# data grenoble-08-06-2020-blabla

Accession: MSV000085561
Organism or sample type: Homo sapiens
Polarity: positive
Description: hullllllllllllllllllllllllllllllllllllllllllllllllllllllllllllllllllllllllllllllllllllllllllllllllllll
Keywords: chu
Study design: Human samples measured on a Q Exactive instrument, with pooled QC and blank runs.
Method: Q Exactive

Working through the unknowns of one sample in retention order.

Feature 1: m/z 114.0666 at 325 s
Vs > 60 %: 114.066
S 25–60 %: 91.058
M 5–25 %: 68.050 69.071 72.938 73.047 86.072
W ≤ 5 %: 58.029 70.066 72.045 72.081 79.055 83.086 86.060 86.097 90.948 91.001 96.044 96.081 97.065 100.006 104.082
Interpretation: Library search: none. No confident formula. Precursor loses CO to 86.072. Low-mass fragments fit 86.072 C3H8N3+, 86.060 C4H8NO+, 72.045 C3H6NO+, 70.066 C4H8N+, 69.071 C5H9+, 68.050 C4H6N+.

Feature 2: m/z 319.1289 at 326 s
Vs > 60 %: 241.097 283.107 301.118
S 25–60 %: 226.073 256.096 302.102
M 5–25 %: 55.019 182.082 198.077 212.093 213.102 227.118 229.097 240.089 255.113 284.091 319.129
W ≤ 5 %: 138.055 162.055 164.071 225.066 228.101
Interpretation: C16H19N2O5+; most likely C16H18N2O5 as [M+H]+. No structure assigned.

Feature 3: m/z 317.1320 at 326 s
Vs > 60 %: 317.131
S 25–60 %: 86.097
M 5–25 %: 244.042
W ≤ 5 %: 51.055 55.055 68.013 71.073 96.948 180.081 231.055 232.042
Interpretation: Tentatively 3-(5,5-dioxophenothiazin-10-yl)-N,2-dimethylpropan-1-amine, CNCC(C)CN1c2ccccc2S(=O)(=O)c2ccccc21 (C17H20N2O2S, [M+H]+). Class: Benzothiazines. (p = 0.62).
Chance of each structure for C17H20N2O2S [M+H]+: 3-(5,5-dioxophenothiazin-10-yl)-N,2-dimethylpropan-1-amine, CNCC(C)CN1c2ccccc2S(=O)(=O)c2ccccc21, p=0.62; something else, p=0.38

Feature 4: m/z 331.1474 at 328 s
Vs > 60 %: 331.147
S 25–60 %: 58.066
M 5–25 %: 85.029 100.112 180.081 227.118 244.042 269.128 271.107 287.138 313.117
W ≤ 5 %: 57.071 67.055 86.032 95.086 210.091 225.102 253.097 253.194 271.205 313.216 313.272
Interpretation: [M+H]+ of C18H22N2O2S; a weak lead is Oxomemazine, CC(CN(C)C)CN1c2ccccc2S(=O)(=O)c2ccccc21 or something close to it. Class: Benzothiazines. (p = 0.51).
Chance of each structure for C18H22N2O2S [M+H]+: Oxomemazine, CC(CN(C)C)CN1c2ccccc2S(=O)(=O)c2ccccc21, p=0.41; CC(CN(C)C)CN1c2ccccc2Sc2cc(O)c(O)cc21, p=0.18; CC(CN(C)C)CN1c2ccc(O)cc2Sc2ccc(O)cc21, p=0.10; something else, p=0.31

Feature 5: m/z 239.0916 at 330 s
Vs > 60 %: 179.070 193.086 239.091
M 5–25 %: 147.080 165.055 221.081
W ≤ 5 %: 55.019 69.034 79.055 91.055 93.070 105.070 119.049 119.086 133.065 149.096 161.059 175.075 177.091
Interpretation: C12H15O5+; most likely C12H14O5 as [M+H]+. No structure assigned. (p = 0.80).
Chance of each structure for C12H14O5 [M+H]+: 3-carboxy-4-methyl-5-propylene-2-furanpropanoic acid, CC=Cc1oc(CCC(=O)O)c(C(=O)O)c1C, p=0.40; 3,4-dimethyl-5-carboxyethyl-2-furanacrylic acid, Cc1c(C=CC(=O)O)oc(CCC(=O)O)c1C, p=0.05; something else, p=0.55

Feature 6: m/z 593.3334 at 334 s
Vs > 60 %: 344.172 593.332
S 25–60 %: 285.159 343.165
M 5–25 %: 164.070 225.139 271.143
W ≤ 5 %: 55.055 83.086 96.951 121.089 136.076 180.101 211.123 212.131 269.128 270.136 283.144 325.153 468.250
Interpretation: C33H45N4O6+; most likely C33H44N4O6 as [M+H]+. No structure assigned.

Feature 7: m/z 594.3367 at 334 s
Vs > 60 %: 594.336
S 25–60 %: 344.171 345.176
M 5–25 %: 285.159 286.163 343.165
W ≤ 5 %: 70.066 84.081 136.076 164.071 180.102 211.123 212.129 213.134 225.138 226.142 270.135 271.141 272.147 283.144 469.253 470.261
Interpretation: Tentative composition C33H45N4O6+. What was isolated is the M+1 isotope of that ion.

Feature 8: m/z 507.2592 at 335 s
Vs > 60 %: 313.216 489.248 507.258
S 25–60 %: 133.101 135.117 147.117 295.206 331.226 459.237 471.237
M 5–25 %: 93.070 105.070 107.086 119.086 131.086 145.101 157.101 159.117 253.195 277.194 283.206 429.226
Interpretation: Composition C27H39O9+; not identified further. Class: Steroids and steroid derivatives. (p = 0.92).
Chance of each structure: Cortolone-3-glucuronide, CC12CC(OC3OC(C(=O)O)C(O)C(O)C3O)CCC1CCC1C2C(=O)CC2(C)C1CCC2(O)C(O)CO as [M+H-2H2O]+, p=0.18; CC12CCC(OC3OC(C(=O)O)C(O)C(O)C3O)CC1CCC1C2C(O)CC2(C)C1CCC2(O)C(=O)CO as [M+H-2H2O]+, p=0.11; CC12CC(=O)C3C(CCC4CC(OC5OC(C(=O)O)C(O)C(O)C5O)CCC43C)C1CCC2C(=O)CO as [M+H-H2O]+, p=0.06; CC12CC(=O)C3C(CCC4CC(O)CCC43C)C1CCC2C(=O)COC1OC(C(=O)O)C(O)C(O)C1O as [M+H-H2O]+, p=0.04; something else, p=0.61
